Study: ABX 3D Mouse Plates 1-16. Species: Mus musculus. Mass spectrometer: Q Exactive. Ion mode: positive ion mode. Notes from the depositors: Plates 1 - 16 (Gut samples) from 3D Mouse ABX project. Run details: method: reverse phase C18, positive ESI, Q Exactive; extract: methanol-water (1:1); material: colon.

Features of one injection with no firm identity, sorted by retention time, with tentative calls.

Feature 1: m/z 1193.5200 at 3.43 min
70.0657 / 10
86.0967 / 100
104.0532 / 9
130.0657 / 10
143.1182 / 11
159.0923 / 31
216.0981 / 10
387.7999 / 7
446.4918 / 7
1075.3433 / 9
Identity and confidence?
By mass alone: 159.0923 C10H11N2+, 143.1182 C7H15N2O+, 130.0657 C9H8N+, 86.0967 C5H12N+, 70.0657 C4H8N+. Commonly read as 159.0923 (tryptophan immonium), 86.0967 (leucine or isoleucine immonium), though other structures fit.

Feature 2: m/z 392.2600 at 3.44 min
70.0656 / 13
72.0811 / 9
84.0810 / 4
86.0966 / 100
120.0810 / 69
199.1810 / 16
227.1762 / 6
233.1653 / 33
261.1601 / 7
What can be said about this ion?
By mass alone: 120.0810 C8H10N+, 86.0966 C5H12N+, 72.0811 C4H10N+, 70.0656 C4H8N+. Commonly read as 120.0810 (phenylalanine immonium), 86.0966 (leucine or isoleucine immonium), though other structures fit.

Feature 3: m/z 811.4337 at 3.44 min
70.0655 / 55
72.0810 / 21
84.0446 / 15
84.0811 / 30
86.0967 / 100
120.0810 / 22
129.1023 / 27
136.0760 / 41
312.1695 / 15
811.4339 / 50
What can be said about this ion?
Likely formula C38H60N8O10 ([M+Na]+, ion C38H60N8NaO10+). Class: Polypeptides. Another ion of the same compound would help confirm this.
Peak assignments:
  70.0655 = C4H8N+
  72.0810 = C4H10N+
  84.0446 = C4H6NO+
  84.0811 = C5H10N+
  86.0967 = C5H12N+
  120.0810 = C8H10N+
  129.1023 = C6H13N2O+
  136.0760 = C8H10NO+
  811.4339 = C38H60N8NaO10+ (precursor)
